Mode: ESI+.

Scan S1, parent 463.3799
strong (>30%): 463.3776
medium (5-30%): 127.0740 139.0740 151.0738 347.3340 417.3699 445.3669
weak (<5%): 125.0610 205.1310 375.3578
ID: The ion is C29H51O4+. A better scan would help confirm this. It comes off at 11.9 min.
Chance of each structure for C29H50O4 [M+H]+: 0.17 Alpha-Tocospiro A, CC(=O)C1(O)C(C)=C(C)C(=O)C12CCC(C)(CCCC(C)CCCC(C)CCCC(C)C)O2; 0.05 CC1=C2CCC(C)(CCCC(C)CCCC(C)CCCC(C)C)OC23OC3(C)C(C)(O)C1=O; 0.04 CC(=O)C12OC(C)(CCCC(C)CCCC(C)CCCC(C)C)CCC1(O)C(=O)C(C)=C2C; 0.74 not listed
Peak formulas, by exact mass: 463.3776 = C29H51O4+ (precursor); 445.3669 = C29H49O3+ loss of H2O; 417.3699 = C28H49O2+ loss of CH2O2; 151.0738 = C9H11O2+; 139.0740 = C8H11O2+; 127.0740 = C7H11O2+

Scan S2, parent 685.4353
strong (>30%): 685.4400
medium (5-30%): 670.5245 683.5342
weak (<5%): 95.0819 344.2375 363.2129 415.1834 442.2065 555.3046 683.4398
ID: The ion is C42H63NaO4P+. Another ion of the same compound would help confirm this. It comes off at 11.9 min.

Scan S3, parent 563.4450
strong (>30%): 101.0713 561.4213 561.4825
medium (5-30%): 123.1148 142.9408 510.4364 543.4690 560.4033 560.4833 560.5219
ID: By mass alone: 101.0713 C4H9N2O+. Formula: undetermined. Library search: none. It comes off at 12.0 min.

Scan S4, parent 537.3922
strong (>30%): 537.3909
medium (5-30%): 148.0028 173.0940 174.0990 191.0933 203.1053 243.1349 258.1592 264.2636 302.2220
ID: Tentative composition C33H54NaO4+. Another ion of the same compound would help confirm this. It comes off at 12.0 min.

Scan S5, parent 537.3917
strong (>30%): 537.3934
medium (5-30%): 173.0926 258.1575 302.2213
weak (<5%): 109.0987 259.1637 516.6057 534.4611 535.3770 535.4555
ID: Tentative composition C33H54NaO4+. Another ion of the same compound would help confirm this. It comes off at 12.0 min.
Peak formulas, by exact mass: 537.3934 = C33H54NaO4+ (precursor); 173.0926 = C10H14NaO+

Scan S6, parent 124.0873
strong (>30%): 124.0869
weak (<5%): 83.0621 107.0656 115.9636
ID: Tentative composition C6H10N3+. A better scan would help confirm this. It comes off at 12.1 min.

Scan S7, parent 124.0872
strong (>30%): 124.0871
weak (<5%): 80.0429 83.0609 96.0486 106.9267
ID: The ion is C6H10N3+. A better scan would help confirm this. It comes off at 12.1 min.

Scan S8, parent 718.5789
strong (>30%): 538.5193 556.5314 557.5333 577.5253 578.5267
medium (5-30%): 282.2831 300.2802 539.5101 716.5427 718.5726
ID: [M+H]+ of HexCer 34:0;O3, C40H79NO9. A better scan would help confirm this. It comes off at 12.1 min.
Peak formulas, by exact mass: 718.5726 = C40H80NO9+ (precursor); 556.5314 = C34H70NO4+ loss of C6H10O5; 538.5193 = C34H68NO3+ loss of C6H12O6

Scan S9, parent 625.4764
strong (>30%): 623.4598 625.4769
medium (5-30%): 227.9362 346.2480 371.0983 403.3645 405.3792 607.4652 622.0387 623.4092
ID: Tentative composition C40H65O5+. A better scan would help confirm this. It comes off at 12.1 min.

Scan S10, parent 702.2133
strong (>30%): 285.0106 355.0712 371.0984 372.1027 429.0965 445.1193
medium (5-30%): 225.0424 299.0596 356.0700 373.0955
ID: Likely siloxane background ion. It comes off at 12.2 min.

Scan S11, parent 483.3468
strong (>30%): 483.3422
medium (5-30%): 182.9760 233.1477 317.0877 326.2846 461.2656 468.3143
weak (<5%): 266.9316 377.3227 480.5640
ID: Tentative composition C31H47O4+. A better scan would help confirm this. It comes off at 12.2 min.

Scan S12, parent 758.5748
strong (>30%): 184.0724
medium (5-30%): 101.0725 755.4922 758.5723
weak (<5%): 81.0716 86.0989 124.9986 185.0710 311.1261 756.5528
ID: Ion C42H81NO8P+, likely [M+H]+ of C42H80NO8P; structure open. Likely class: Glycerophospholipids. It comes off at 12.2 min.
Peak formulas, by exact mass: 758.5723 = C42H81NO8P+ (precursor); 184.0724 = C5H15NO4P+; 124.9986 = C2H6O4P+

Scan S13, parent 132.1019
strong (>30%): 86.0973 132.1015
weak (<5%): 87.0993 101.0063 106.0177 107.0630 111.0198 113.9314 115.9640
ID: [M+H]+ of C6H13NO2; a weak lead is Leucine, CC(C)CC(N)C(=O)O or something close to it. Likely class: Carboxylic acids and derivatives. A better scan would help confirm this. It comes off at 12.2 min.
Chance of each structure for C6H13NO2 [M+H]+: 0.66 Leucine, CC(C)CC(N)C(=O)O; 0.04 Isoleucine, CCC(C)C(N)C(=O)O; 0.30 not listed
Peak formulas, by exact mass: 132.1015 = C6H14NO2+ (precursor); 86.0973 = C5H12N+ loss of CH2O2

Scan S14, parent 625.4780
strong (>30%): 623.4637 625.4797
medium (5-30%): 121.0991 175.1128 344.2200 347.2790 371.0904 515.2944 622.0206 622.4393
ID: Tentative composition C38H66NaO5+. Another ion of the same compound would help confirm this. It comes off at 12.3 min.

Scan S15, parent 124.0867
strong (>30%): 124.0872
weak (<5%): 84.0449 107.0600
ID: Tentative composition C6H10N3+. A better scan would help confirm this. It comes off at 12.3 min.

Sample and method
Organism or sample type: Mus musculus
Instrument: maXis
Preparation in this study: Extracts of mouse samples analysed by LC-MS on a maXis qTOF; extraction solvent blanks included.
This injection: model: STAM; genotype: Pigr knockout
Study: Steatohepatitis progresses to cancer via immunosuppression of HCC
